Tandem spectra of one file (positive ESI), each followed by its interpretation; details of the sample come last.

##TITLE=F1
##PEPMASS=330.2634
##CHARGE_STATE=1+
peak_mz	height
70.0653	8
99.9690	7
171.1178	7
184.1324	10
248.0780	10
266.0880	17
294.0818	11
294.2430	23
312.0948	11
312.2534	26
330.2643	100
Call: Likely formula C18H35NO4 ([M+H]+, ion C18H36NO4+). Confidence 0.79. Retention 3.0 min.
Chance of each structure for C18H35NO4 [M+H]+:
CC1NC(CCCCCCCCCC(O)CC(=O)O)CCC1O 0.11
CC(O)C1CCC(CCCCCCCCCC(O)CC(=O)O)N1 0.05
not listed 0.84
Assigned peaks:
70.0653 = C4H8N+
184.1324 = C10H18NO2+ loss of C8H18O2
294.2430 = C18H32NO2+ loss of 2 H2O
312.2534 = C18H34NO3+ loss of H2O
330.2643 = C18H36NO4+ precursor

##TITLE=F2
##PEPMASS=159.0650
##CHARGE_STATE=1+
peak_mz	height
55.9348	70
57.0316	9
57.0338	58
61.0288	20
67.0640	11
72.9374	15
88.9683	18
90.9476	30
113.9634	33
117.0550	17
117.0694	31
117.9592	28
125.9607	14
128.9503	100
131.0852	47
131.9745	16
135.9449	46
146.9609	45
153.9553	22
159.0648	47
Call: The ion is C7H11O4+. A better scan would help confirm this. Much of the strong signal is not assigned to this ion. Retention 2.9 min.

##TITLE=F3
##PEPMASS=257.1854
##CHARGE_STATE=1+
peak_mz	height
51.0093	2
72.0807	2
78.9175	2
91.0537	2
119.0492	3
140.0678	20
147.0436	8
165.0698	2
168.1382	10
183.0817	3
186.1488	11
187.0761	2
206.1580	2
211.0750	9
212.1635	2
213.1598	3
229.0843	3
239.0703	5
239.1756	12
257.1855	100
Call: Ion formula probably C13H25N2O3+. A better scan would help confirm this. Retention 3.0 min.

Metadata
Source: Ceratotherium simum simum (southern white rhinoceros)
Instrument: Q Exactive
Sample: sex: female; latitude and longitude as deposited: 32.88 N, 117.23 W; method: C18 reverse phase, positive ESI, Q Exactive; health: healthy; material: feces; setting: zoo; extract: methanol-water (1:1)
Dataset: SD Zoo - Rhino fecal samples 2019
Accession: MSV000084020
